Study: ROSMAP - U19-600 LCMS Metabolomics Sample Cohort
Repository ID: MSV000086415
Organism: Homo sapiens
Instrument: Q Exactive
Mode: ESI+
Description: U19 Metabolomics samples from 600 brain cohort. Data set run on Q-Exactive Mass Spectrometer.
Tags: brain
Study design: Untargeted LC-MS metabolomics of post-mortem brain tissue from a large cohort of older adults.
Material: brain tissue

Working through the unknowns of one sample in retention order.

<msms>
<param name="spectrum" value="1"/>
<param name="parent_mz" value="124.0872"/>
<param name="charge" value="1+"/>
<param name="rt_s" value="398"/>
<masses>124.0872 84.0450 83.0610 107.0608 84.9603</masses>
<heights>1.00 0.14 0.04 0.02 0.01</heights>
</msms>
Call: Best ion formula, uncertain: C6H10N3+.

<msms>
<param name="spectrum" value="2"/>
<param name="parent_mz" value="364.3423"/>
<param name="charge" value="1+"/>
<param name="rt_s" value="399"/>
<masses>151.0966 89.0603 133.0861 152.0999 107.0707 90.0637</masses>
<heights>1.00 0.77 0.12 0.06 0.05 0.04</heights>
<annotation>"C6H15O4+" "" "" "" "C4H11O3+" ""</annotation>
</msms>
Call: [M+NH4]+ of C20H42O4; a weak lead is 2-[2-(2-tetradecoxyethoxy)ethoxy]ethanol, CCCCCCCCCCCCCCOCCOCCOCCO or something close to it. Likely class: Organooxygen compounds.
Candidates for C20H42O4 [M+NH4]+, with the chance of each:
  2-[2-(2-tetradecoxyethoxy)ethoxy]ethanol, CCCCCCCCCCCCCCOCCOCCOCCO 0.59
  other 0.41

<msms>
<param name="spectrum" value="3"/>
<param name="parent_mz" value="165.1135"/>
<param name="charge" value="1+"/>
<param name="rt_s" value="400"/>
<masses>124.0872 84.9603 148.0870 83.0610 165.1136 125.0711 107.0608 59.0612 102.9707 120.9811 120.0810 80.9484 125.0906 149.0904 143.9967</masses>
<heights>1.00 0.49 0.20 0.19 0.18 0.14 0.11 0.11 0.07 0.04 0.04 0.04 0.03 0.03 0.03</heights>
<annotation>"C6H10N3+ (loss of C2H3N)" "" "C8H10N3+ (loss of NH3)" "C4H7N2+ (loss of C4H6N2)" "C8H13N4+ precursor" "" "C6H7N2+ (loss of C2H6N2)" "C2H7N2+" "" "" "" "" "" "" ""</annotation>
</msms>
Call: The ion is C8H13N4+. This scan alone may not settle the call.

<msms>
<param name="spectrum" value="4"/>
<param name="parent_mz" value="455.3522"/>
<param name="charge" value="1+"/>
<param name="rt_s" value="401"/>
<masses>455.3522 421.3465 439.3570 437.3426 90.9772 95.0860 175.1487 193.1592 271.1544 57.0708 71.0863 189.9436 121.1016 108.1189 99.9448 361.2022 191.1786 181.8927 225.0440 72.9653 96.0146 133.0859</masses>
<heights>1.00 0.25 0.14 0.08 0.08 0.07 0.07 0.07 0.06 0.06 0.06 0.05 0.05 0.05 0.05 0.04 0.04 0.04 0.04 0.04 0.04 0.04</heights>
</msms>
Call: The ion is C30H47O3+.

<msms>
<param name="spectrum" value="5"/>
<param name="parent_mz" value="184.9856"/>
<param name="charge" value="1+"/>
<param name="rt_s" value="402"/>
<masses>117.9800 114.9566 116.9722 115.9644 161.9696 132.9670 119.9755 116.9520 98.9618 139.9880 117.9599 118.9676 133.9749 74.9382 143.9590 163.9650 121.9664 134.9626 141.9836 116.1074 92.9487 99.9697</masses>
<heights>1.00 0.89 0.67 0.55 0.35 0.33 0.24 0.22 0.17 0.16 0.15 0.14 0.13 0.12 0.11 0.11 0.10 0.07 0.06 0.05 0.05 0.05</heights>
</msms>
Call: Reads as inorganic or metal-containing ion.

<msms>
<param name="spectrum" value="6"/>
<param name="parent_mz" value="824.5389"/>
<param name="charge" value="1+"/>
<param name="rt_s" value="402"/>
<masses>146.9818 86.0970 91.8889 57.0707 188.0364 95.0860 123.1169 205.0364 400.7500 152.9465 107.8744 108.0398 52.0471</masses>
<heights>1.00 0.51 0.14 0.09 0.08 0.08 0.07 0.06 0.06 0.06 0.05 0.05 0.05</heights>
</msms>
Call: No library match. No confident formula. Small ions: 123.1169 C9H15+, 95.0860 C7H11+, 86.0970 C5H12N+. Commonly read as 86.0970 (leucine or isoleucine immonium), though other structures fit.

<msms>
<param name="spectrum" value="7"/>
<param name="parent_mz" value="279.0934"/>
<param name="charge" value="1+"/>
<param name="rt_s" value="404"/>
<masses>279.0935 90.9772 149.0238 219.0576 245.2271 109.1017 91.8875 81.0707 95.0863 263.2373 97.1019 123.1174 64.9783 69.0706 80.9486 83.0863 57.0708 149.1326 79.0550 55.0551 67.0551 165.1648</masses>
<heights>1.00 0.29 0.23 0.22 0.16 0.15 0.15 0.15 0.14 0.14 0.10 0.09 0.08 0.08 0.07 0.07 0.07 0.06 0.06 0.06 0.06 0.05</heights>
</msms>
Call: Best ion formula, uncertain: C18H16OP+. This scan alone may not settle the call.

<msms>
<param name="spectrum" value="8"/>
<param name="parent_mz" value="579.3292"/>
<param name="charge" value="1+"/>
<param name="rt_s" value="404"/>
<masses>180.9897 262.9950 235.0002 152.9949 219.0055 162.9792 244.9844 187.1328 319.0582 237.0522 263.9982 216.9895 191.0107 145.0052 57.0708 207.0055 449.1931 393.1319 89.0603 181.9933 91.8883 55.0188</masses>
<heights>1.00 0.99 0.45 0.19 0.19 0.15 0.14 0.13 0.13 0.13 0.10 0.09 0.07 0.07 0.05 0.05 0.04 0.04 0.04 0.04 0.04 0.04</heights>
<annotation>"C4H6O6P+" "C8H8O8P+" "C7H8O7P+" "C3H6O5P+" "C7H8O6P+" "C4H4O5P+" "C8H6O7P+" "C10H19O3+" "" "C8H14O6P+" "" "C7H6O6P+" "C6H8O5P+" "C5H6O3P+" "C4H9+" "C6H8O6P+" "" "C16H26O9P+" "C4H9O2+" "" "" "C3H3O+"</annotation>
</msms>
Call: Likely formula C28H51O10P ([M+H]+, ion C28H52O10P+).
Candidates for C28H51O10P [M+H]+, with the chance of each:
  CCCCOC(=O)CC(C(=O)OCCCC)P(=O)(OCCCC)C(CC(=O)OCCCC)C(=O)OCCCC (in silico) 0.18
  other 0.82

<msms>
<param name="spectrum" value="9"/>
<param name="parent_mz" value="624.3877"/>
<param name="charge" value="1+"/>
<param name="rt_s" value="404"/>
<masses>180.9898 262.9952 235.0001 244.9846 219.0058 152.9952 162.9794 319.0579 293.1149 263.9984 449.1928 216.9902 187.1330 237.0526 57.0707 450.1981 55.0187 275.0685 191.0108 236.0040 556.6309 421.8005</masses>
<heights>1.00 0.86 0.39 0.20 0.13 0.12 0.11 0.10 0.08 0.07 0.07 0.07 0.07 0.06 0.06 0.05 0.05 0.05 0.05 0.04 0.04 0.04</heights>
<annotation>"C4H6O6P+" "C8H8O8P+" "C7H8O7P+" "C8H6O7P+" "C7H8O6P+" "C3H6O5P+" "C4H4O5P+" "C12H16O8P+" "C12H22O6P+" "" "" "C7H6O6P+" "C10H19O3+" "C8H14O6P+" "C4H9+" "" "C3H3O+" "C11H16O6P+" "C6H8O5P+" "" "" ""</annotation>
</msms>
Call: Best ion formula, uncertain: C30H59NO10P+.

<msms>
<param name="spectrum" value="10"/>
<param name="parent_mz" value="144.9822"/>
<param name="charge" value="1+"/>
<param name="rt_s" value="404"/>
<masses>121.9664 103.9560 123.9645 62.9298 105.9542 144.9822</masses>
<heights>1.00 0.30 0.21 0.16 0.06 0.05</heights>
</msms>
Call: Reads as inorganic or metal-containing ion.

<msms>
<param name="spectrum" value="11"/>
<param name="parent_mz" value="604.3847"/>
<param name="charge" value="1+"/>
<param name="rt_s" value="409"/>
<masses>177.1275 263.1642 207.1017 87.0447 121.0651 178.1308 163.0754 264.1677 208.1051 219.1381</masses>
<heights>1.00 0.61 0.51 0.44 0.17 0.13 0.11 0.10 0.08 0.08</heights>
<annotation>"C12H17O+ (*Cc1cc(C)c(O)c(C(C)(C)C)c1)" "C16H23O3+ (*CCOC(=O)CCc1cc(C)c(O)c(C(C)(C)C)c1)" "C12H15O3+" "C4H7O2+" "C8H9O+" "" "C10H11O2+" "" "" "C14H19O2+ (*C(=O)CCc1cc(C)c(O)c(C(C)(C)C)c1)"</annotation>
</msms>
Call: Likely Cc1cc(CCC(=O)OCCOCCOCCOC(=O)CCc2cc(C)c(O)c(C(C)(C)C)c2)cc(C(C)(C)C)c1O (C34H50O8, [M+NH4]+).
Candidates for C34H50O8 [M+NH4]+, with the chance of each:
  Cc1cc(CCC(=O)OCCOCCOCCOC(=O)CCc2cc(C)c(O)c(C(C)(C)C)c2)cc(C(C)(C)C)c1O 0.85
  other 0.15

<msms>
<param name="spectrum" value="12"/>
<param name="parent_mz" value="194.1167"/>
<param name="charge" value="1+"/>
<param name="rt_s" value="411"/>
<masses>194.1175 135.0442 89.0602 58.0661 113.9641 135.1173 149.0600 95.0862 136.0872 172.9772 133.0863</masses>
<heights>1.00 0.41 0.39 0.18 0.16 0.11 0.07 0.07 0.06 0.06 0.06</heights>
<annotation>"C11H16NO2+ precursor" "C8H7O2+ (loss of C3H9N)" "" "C3H8N+" "" "C10H15+ (loss of CHNO2)" "C9H9O2+ (loss of C2H7N)" "C7H11+ (loss of C4H5NO2)" "" "" ""</annotation>
</msms>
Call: Likely formula C11H15NO2 ([M+H]+, ion C11H16NO2+).

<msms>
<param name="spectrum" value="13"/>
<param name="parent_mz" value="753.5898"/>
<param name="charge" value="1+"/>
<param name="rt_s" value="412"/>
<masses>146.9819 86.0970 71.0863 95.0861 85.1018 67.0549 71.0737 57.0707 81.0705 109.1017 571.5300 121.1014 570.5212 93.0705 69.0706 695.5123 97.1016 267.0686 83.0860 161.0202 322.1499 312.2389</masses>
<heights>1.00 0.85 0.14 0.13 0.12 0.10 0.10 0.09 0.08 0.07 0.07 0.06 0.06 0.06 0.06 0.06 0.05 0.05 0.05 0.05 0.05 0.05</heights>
<annotation>"C2H5NaO4P+" "C5H12N+" "C5H11+" "C7H11+" "C6H13+" "C5H7+" "" "C4H9+" "C6H9+" "C8H13+" "" "C9H13+" "" "C7H9+" "C5H9+" "C37H73N2NaO6P+ (loss of C4H10)" "C7H13+" "" "C6H11+" "" "" ""</annotation>
</msms>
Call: A weak lead: SM 36:1;O2, C41H83N2O6P, [M+Na]+.

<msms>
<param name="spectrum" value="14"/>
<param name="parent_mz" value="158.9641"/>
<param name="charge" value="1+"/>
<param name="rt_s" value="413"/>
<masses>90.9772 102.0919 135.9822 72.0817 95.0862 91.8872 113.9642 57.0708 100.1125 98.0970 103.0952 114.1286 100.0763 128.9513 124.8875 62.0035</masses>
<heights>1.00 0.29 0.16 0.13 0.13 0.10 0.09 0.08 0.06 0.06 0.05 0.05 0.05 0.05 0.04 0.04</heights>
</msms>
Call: Reads as inorganic or metal-containing ion. This scan alone may not settle the call.

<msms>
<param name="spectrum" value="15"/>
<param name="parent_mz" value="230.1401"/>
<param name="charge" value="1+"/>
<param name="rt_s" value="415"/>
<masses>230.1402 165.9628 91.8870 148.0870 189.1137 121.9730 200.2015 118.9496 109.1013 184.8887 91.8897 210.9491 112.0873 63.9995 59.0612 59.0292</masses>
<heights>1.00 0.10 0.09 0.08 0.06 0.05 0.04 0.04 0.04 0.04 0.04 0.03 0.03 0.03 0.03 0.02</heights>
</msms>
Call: Best ion formula, uncertain: C12H16N5+. This scan alone may not settle the call.

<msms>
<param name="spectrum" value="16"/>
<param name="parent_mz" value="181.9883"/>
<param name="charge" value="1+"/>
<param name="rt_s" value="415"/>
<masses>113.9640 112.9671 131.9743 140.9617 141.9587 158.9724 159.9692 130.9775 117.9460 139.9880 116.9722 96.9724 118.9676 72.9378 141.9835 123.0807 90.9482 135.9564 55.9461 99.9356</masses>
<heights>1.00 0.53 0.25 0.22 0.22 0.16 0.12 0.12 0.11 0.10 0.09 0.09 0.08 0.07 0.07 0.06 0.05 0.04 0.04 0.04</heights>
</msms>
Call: Reads as inorganic or metal-containing ion.

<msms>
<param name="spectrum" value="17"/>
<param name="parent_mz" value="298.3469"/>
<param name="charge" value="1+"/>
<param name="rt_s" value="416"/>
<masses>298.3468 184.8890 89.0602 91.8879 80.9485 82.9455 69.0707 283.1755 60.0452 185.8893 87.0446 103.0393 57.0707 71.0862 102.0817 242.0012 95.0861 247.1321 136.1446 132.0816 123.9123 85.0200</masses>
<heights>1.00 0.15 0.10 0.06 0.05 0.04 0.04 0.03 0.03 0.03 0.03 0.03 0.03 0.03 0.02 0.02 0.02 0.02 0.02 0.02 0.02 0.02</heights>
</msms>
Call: The ion is C20H44N+.

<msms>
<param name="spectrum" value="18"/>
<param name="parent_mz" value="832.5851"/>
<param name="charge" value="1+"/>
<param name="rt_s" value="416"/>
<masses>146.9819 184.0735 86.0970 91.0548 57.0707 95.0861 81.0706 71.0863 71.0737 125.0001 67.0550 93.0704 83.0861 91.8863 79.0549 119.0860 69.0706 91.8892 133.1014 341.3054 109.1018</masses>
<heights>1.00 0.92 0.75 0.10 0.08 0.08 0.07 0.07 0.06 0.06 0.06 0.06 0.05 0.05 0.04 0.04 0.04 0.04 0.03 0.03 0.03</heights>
<annotation>"C2H5NaO4P+" "" "C5H12N+" "C7H7+" "C4H9+" "C7H11+" "C6H9+" "C5H11+" "" "" "C5H7+" "C7H9+" "C6H11+" "" "C6H7+" "C9H11+" "C5H9+" "" "" "" ""</annotation>
</msms>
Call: Best ion formula, uncertain: C46H84NNaO8P+. Likely class: Glycerophospholipids.

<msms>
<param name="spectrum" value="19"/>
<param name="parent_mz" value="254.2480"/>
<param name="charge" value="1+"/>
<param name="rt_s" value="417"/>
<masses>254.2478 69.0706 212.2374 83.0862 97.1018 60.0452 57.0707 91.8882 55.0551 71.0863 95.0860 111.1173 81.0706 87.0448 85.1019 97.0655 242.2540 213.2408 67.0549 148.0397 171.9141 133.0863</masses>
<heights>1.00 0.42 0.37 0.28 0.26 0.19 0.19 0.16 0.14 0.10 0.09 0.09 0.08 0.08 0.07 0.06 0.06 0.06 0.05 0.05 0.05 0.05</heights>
<annotation>"C16H32NO+ precursor" "C5H9+" "C14H30N+ (loss of C2H2O)" "C6H11+" "C7H13+" "C2H6NO+" "C4H9+" "" "C4H7+" "C5H11+" "C7H11+" "C8H15+" "C6H9+" "" "C6H13+" "C6H9O+" "" "" "C5H7+" "" "" ""</annotation>
</msms>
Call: Likely formula C16H31NO ([M+H]+, ion C16H32NO+).

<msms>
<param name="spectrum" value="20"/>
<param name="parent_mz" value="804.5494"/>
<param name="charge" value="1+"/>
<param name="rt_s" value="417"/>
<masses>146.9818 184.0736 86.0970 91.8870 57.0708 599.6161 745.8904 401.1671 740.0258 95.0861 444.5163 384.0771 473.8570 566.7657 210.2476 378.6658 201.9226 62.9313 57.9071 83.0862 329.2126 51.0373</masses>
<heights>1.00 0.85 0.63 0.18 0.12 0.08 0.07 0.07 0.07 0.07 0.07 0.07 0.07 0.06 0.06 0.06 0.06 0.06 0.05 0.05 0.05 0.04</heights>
<annotation>"C2H5NaO4P+" "" "C5H12N+" "" "C4H9+" "" "" "" "" "C7H11+" "" "" "" "" "" "" "" "" "" "C6H11+" "C21H29O3+" ""</annotation>
</msms>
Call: Probably PC 36:4, C44H80NO8P, as [M+Na]+.

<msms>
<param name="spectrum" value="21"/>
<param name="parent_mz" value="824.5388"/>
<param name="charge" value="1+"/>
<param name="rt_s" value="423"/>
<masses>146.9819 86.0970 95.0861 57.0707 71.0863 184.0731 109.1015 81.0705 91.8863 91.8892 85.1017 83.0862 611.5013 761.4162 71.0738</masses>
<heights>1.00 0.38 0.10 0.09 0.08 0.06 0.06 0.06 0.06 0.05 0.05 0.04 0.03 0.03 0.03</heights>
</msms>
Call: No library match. No confident formula. Small ions: 109.1015 C8H13+, 95.0861 C7H11+, 86.0970 C5H12N+, 85.1017 C6H13+, 81.0705 C6H9+.

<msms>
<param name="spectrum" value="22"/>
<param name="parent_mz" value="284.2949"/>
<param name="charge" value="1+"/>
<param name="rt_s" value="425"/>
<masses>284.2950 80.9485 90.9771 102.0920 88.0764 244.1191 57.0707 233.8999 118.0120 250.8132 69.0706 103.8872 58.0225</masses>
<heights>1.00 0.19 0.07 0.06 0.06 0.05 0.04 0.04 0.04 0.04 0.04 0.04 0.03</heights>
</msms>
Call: Likely formula C18H37NO ([M+H]+, ion C18H38NO+).
